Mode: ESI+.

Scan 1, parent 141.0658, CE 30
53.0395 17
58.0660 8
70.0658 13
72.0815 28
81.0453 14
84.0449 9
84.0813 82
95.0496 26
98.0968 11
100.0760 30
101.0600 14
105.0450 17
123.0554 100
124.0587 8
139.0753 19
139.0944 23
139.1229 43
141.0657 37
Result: Likely formula C6H8N2O2 ([M+H]+, ion C6H9N2O2+). The spectrum may be mixed. Observed at 11.1 min.

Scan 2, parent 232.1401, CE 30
60.0565 28
70.0659 56 C4H8N+
72.0815 49 C4H10N+
84.0813 81 C5H10N+
88.0221 11
100.0761 21 C5H10NO+
102.0826 11
130.0863 31 C6H12NO2+
141.0004 15
144.1020 10
144.9928 12
158.0270 21
169.1333 14
172.1079 9 C7H14N3O2+ loss of CH4N2O
173.0919 24 C7H13N2O3+ loss of CH5N3
215.0847 24
215.1134 35 C8H15N4O3+ loss of NH3
232.1401 100 precursor
Result: Tentative composition C8H18N5O3+. Observed at 11.1 min.

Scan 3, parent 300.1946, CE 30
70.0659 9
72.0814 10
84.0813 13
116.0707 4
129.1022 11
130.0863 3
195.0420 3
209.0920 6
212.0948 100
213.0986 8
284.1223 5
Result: Small ions: 84.0813 C5H10N+, 72.0814 C4H10N+, 70.0659 C4H8N+. Observed at 11.0 min.

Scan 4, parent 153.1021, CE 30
70.0658 3 C4H8N+ loss of C4H5NO
72.0816 2 C4H10N+ loss of C4H3NO
93.0703 5 C7H9+ loss of CH4N2O
107.0493 2 C7H7O+ loss of CH6N2
107.0857 4
109.0650 4 C7H9O+ loss of CH4N2
109.0762 19 C6H9N2+ loss of C2H4O
111.0806 15 C7H11O+ loss of CH2N2
111.0919 2 C6H11N2+ loss of C2H2O
121.0649 3
124.0758 3 C7H10NO+ loss of CH3N
125.0710 3 C6H9N2O+ loss of C2H4
125.0962 3
134.0601 5
134.0964 3
151.0751 3
151.0865 4
153.1021 100 precursor
Result: Likely formula C8H12N2O ([M+H]+, ion C8H13N2O+). Observed at 11.0 min.

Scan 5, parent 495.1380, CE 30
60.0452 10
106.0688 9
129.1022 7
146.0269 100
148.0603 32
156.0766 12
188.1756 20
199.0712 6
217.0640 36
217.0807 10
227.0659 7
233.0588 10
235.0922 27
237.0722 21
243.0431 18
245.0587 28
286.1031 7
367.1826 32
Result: Small ions: 156.0766 C6H10N3O2+, 60.0452 C2H6NO+. Observed at 11.0 min.

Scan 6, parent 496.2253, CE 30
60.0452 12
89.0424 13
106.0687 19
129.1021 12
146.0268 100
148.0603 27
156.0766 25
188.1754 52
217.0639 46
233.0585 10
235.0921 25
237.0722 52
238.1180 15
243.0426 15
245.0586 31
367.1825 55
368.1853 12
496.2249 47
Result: Precursor loses C5H7NO3 to 367.1825. Small ions: 156.0766 C6H10N3O2+, 60.0452 C2H6NO+. Ranked ion formulas (unconfirmed): C20H39N3O7PS+, score 0.27. Observed at 11.0 min.

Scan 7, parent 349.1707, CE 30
84.0813 11 C5H10N+
129.1022 100 C6H13N2O+
130.1056 8
171.1129 4
198.1236 5 C9H16N3O2+
216.1341 14 C9H18N3O3+
262.1393 5 C10H20N3O5+ loss of C3H5NO2
349.1729 7 precursor
Result: Tentative composition C13H25N4O7+. Another ion of the same compound would help confirm this. Observed at 11.1 min.

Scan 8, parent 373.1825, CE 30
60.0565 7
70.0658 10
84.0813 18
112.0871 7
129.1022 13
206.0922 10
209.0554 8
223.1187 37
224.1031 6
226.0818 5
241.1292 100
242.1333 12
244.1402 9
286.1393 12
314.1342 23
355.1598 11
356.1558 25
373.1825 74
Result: Precursor loses NH3 to 356.1558. Small ions: 84.0813 C5H10N+, 70.0658 C4H8N+. Observed at 11.1 min.

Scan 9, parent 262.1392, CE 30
70.0659 20 C4H8N+
84.0813 49 C5H10N+
98.0969 5 C6H12N+
100.0220 6
128.0706 11 C6H10NO2+
129.1022 8 C6H13N2O+
130.0863 56 C6H12NO2+
136.0756 11 C8H10NO+
142.0861 4 C7H12NO2+
146.0269 100
195.1127 18
199.1075 18 C9H15N2O3+ loss of CH5NO2
203.1027 6 C8H15N2O4+ loss of C2H5NO
243.1159 18
244.1196 5
245.1125 4 C10H17N2O5+ loss of NH3
260.1430 10
262.1390 21 precursor
Result: Likely formula C10H19N3O5 ([M+H]+, ion C10H20N3O5+). Observed at 11.1 min.

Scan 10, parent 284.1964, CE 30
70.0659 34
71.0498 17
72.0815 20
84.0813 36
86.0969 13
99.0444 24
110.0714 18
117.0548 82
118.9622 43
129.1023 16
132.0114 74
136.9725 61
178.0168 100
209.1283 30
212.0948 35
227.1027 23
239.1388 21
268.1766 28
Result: Tentative composition C14H26N3O3+. This spectrum alone may not be enough to confirm it. Observed at 11.2 min.

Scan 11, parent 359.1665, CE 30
84.0814 21 C5H10N+
112.0508 6 C4H6N3O+
129.1023 33 C6H13N2O+
130.0500 6 C5H8NO3+
130.0863 11 C6H12NO2+
147.1127 10 C6H15N2O2+
195.0764 33 C9H11N2O3+
209.0924 6 C10H13N2O3+
210.0509 24 C8H8N3O4+
212.0954 6
213.0505 11 C8H9N2O5+
226.1187 6 C10H16N3O3+
228.0613 57 C8H10N3O5+
272.1350 21 C10H18N5O4+ loss of C3H5NO2
282.1081 11 C12H16N3O5+ loss of CH7N3O
300.1186 14 C12H18N3O6+ loss of CH5N3
342.1406 16 C13H20N5O6+ loss of NH3
359.1680 100 precursor
Result: Likely formula C13H22N6O6 ([M+H]+, ion C13H23N6O6+). This scan alone may not settle the call. Observed at 11.2 min.
Structure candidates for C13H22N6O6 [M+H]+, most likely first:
- NC(N)=NCCCC1NC(=O)C(CC(=O)NC(CO)C(=O)O)NC1=O (in silico): 0.10
- not listed: 0.90

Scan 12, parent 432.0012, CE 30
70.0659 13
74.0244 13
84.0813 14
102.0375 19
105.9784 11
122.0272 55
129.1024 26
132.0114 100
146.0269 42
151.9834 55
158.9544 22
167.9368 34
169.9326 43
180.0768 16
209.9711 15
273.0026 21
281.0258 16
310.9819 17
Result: Small ions: 84.0813 C5H10N+, 74.0244 C2H4NO2+, 70.0659 C4H8N+. Ranked ion formulas (unconfirmed): C13H15NNaO10S2+, score 0.09. Observed at 11.2 min.

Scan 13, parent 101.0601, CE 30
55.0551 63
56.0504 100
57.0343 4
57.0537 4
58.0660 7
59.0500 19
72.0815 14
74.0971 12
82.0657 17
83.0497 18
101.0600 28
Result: Likely formula C5H8O2 ([M+H]+, ion C5H9O2+). Observed at 11.2 min.

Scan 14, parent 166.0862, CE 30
70.0659 6 C4H8N+ loss of C5H4O2
102.9852 12
108.0447 3
120.0809 100 C8H10N+ phenylalanine immonium
121.0843 8
123.0442 3
131.0491 3
137.1073 5
140.0342 6
149.1074 8
150.0913 20
166.0862 11 precursor
Result: Likely Phenylalanine, NC(Cc1ccccc1)C(=O)O (C9H11NO2, [M+H]+). Class: Carboxylic acids and derivatives. Observed at 11.2 min.
Structure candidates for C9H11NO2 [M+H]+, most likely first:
- Phenylalanine, NC(Cc1ccccc1)C(=O)O: 0.86
- not listed: 0.14

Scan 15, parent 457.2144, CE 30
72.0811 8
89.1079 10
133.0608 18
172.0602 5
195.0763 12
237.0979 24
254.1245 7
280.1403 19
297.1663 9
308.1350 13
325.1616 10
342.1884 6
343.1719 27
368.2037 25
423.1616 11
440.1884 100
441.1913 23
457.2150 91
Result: Precursor loses NH3 to 440.1884. Ranked ion formulas (unconfirmed): C16H33N4O11+, score 0.84. Assuming C16H33N4O11+: fragments: 440.1884 C16H30N3O11+, 368.2037 C14H30N3O8+, 343.1719 C12H27N2O9+, 342.1884 C12H28N3O8+, 325.1616 C12H25N2O8+, 308.1350 C12H22NO8+, 297.1663 C11H25N2O7+, 280.1403 C11H22NO7+, 254.1245 C9H20NO7+, 195.0763 C9H11N2O3+, 172.0602 C7H10NO4+, 133.0608 C4H9N2O3+, 89.1079 C4H13N2+, 72.0811 C4H10N+. Observed at 11.2 min.

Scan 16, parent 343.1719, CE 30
70.0659 13 C4H8N+
72.0815 8 C4H10N+
84.0814 15 C5H10N+
89.0424 12
106.0687 18
129.1024 10 C6H13N2O+
133.0146 7
153.0659 15 C7H9N2O2+
195.0764 43 C9H11N2O3+
209.0920 12 C10H13N2O3+
214.1296 9 C8H16N5O2+
226.1187 9 C10H16N3O3+
237.0979 15 C10H13N4O3+
272.1351 19 C10H18N5O4+ loss of C3H5NO
283.1399 14 C12H19N4O4+ loss of CH4N2O
284.1237 39 C12H18N3O5+ loss of CH5N3
326.1459 24 C13H20N5O5+ loss of NH3
343.1718 100 precursor
Result: Tentative composition C13H23N6O5+. Observed at 11.2 min.

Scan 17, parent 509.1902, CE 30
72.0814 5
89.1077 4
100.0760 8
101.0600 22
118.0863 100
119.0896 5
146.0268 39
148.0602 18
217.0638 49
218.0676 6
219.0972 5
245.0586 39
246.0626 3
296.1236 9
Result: Small ions: 118.0863 C5H12NO2+, 72.0814 C4H10N+. Observed at 11.0 min.

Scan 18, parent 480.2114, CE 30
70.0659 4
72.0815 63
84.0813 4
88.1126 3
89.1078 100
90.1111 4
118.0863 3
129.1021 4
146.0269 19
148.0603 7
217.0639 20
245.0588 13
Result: Small ions: 89.1078 C4H13N2+, 72.0815 C4H10N+. Observed at 11.1 min.

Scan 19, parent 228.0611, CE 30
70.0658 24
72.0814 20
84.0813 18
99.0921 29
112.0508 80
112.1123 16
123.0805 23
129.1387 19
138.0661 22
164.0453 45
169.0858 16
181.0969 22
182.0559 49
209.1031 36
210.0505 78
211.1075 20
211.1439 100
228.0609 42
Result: Likely formula C8H9N3O5 ([M+H]+, ion C8H10N3O5+). The spectrum may be mixed. Observed at 11.1 min.

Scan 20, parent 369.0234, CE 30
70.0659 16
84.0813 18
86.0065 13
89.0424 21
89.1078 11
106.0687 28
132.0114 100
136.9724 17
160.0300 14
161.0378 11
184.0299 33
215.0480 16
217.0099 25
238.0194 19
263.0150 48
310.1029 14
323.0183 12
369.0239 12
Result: Precursor loses CH2O2 to 323.0183. Ranked ion formulas (unconfirmed): C10H13N2O11S+, score 0.67. The first would be C10H12N2O11S as [M+H]+. Assuming C10H13N2O11S+: peaks explained: 323.0183 C9H11N2O9S+, 263.0150 C7H7N2O9+, 238.0194 C6H8NO9+, 217.0099 C6H5N2O7+, 161.0378 C5H9N2O2S+, 136.9724 C2HO7+, 132.0114 C4H6NO2S+, 89.0424 C4H9S+, 86.0065 C3H4NS+, 84.0813 C5H10N+, 70.0659 C4H8N+. Observed at 11.1 min.

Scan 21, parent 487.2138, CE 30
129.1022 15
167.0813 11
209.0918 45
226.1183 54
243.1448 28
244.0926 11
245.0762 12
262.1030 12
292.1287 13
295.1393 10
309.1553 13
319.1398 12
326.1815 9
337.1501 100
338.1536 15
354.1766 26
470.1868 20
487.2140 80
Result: Precursor loses NH3 to 470.1868. Observed at 11.1 min.

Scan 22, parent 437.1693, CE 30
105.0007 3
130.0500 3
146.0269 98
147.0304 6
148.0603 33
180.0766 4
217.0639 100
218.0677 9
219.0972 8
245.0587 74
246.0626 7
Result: Ranked ion formulas (unconfirmed): C16H29N4O8S+, score 0.19. Observed at 11.2 min.

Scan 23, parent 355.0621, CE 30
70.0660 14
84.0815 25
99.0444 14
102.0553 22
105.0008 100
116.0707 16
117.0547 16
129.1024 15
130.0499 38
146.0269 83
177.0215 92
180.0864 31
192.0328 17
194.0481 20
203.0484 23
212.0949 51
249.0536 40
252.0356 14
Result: Ranked ion formulas (unconfirmed): C11H19N2O7S2+, score 0.87. The first would be C11H18N2O7S2 as [M+H]+. Assuming C11H19N2O7S2+: fragments: 252.0356 C8H14NO4S2+, 249.0536 C8H13N2O5S+, 203.0484 C7H11N2O3S+, 194.0481 C6H12NO4S+, 192.0328 C6H10NO4S+, 180.0864 C6H14NO5+, 177.0215 C6H9O4S+, 146.0269 C5H8NO2S+, 130.0499 C5H8NO3+, 129.1024 C6H13N2O+, 117.0547 C5H9O3+, 116.0707 C5H10NO2+, 105.0008 C3H5O2S+, 102.0553 C4H8NO2+, 99.0444 C5H7O2+, 84.0815 C5H10N+, 70.0660 C4H8N+. Observed at 11.2 min.

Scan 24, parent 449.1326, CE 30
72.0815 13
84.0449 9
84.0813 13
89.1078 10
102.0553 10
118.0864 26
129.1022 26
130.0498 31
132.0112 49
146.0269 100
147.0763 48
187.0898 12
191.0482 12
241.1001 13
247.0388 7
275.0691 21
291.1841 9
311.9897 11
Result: Small ions: 147.0763 C5H11N2O3+, 130.0498 C5H8NO3+, 118.0864 C5H12NO2+, 102.0553 C4H8NO2+, 89.1078 C4H13N2+, 84.0813 C5H10N+, 84.0449 C4H6NO+, 72.0815 C4H10N+. Ranked ion formulas (unconfirmed): C16H25N4O9S+, score 0.10. Observed at 11.0 min.

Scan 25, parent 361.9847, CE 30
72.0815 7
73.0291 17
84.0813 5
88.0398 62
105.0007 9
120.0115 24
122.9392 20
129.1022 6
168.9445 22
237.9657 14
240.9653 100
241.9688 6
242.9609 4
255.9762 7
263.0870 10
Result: Small ions: 88.0398 C3H6NO2+, 73.0291 C3H5O2+, 72.0815 C4H10N+. Observed at 11.1 min.

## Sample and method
Organism: Mus musculus gut microbiota
MS platform: Thermo Q Exactive Orbitrap
Study design: Fecal microbiota from mice were cultured anaerobically with 13C-labelled inulin or 13C-cellulose to trace fiber-derived metabolites. The design pairs each mouse sample across the two fibers, and the culture medium was analysed by stable isotope-resolved metabolomics.
Method: HILIC positive mode
Material: culture medium of fecal microbiota
Dose: 4 g/L
Time: 24 h
Treatment: 13C-cellulose
Title: Analysis of metabolites in gut microbioal culture media and microbial cells
